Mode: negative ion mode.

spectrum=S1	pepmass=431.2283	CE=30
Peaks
> 53.9580: 28
> 59.0139: 100 C2H3O2-
> 87.0091: 58 C3H3O3-
> 112.9857: 29
Call: Ion formula probably C21H35O9-. A better scan would help confirm this. (p = 0.88) The spectrum may be mixed. RT = 98 s

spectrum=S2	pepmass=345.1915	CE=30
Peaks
> 57.0346: 24 C3H5O-
> 59.0137: 100 C2H3O2-
> 87.0088: 28 C3H3O3-
> 198.9447: 18
Call: Ion formula probably C17H29O7-. (p = 0.74) The spectrum may be mixed. RT = 98 s

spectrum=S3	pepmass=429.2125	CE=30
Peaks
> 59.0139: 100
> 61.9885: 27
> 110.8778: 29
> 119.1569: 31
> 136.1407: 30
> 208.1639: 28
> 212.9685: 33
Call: Ion formula probably C21H33O9-. A better scan would help confirm this. Some main peaks are unassigned, so the spectrum may be mixed. The spectrum may be mixed. RT = 98 s

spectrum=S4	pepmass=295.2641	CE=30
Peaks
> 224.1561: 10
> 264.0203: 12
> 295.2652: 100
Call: Ion formula probably C19H35O2-. A better scan would help confirm this. The spectrum may be mixed. RT = 99 s

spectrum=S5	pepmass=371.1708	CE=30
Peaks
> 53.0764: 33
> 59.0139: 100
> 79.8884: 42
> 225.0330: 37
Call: Composition C18H27O8-; not identified further. A better scan would help confirm this. Some main peaks are unassigned, so the spectrum may be mixed. The spectrum may be mixed. RT = 99 s

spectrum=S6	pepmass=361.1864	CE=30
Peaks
> 52.0666: 19
> 59.0139: 100 C2H3O2-
> 87.0091: 23 C3H3O3-
> 113.0609: 44 C6H9O2-
Call: Ion formula probably C17H29O8-. (p = 0.57) The spectrum may be mixed. RT = 99 s

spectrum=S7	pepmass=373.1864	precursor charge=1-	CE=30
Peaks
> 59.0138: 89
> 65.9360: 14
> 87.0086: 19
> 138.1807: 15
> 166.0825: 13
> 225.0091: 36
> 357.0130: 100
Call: Ion formula probably C18H29O8-. A better scan would help confirm this. Some main peaks are unassigned, so the spectrum may be mixed. RT = 99 s

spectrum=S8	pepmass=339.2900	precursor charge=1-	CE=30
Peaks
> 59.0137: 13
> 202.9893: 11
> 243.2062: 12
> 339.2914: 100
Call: Ion formula probably C21H39O3-. The spectrum may be mixed. RT = 99 s

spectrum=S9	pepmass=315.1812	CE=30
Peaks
> 59.0137: 100 C2H3O2-
> 87.0089: 19 C3H3O3-
> 89.0252: 13 C3H5O3-
> 91.0222: 34
> 93.0194: 14 C2H5O4-
Call: Composition C16H27O6-; not identified further. A better scan would help confirm this. (p = 0.96) The spectrum may be mixed. RT = 99 s

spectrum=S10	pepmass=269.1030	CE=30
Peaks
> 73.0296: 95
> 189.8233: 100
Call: Ion formula probably C13H17O6-. This ion alone may not settle the call. The spectrum may be mixed. RT = 99 s

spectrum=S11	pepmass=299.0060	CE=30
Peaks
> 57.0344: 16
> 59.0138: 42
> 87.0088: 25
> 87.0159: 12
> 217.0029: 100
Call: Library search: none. No formula scored well. The spectrum may be mixed. RT = 98 s

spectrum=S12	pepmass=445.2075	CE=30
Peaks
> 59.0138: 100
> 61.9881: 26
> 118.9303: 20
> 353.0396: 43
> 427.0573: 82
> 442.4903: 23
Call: Ion formula probably C21H33O10-. This ion alone may not settle the call. Some main peaks are unassigned, so the spectrum may be mixed. The spectrum may be mixed. RT = 99 s

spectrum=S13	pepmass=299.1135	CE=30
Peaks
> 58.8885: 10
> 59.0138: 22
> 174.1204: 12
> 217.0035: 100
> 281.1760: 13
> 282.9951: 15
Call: Ion formula probably C14H19O7-. This ion alone may not settle the call. Some main peaks are unassigned, so the spectrum may be mixed. The spectrum may be mixed. RT = 99 s

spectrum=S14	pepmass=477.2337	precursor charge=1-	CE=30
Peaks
> 57.0346: 21 C3H5O-
> 59.0138: 100 C2H3O2-
> 61.9883: 33
> 71.0259: 19
> 97.0663: 28 C6H9O-
> 99.0452: 35 C5H7O2-
Call: Ion formula probably C22H37O11-. (p = 0.86) The spectrum may be mixed. RT = 98 s

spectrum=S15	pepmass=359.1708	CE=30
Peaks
> 59.0138: 100 C2H3O2-
> 153.1621: 12
> 177.0036: 12 C5H5O7-
> 202.8019: 13
Call: Ion formula probably C17H27O8-. (p = 0.72). RT = 99 s

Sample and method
Sample origin: Caenorhabditis elegans
Instrument: Thermo Orbitrap ID-X Tribrid
This injection: genotype: osm-8(dr170) mutant; material: whole worms (day 1 adults); medium: NGM plates with OP50, 51 mM NaCl; method: negative mode lipidomics, C18; time: day 1 adult; sample source: C.Elegans tissue
Project: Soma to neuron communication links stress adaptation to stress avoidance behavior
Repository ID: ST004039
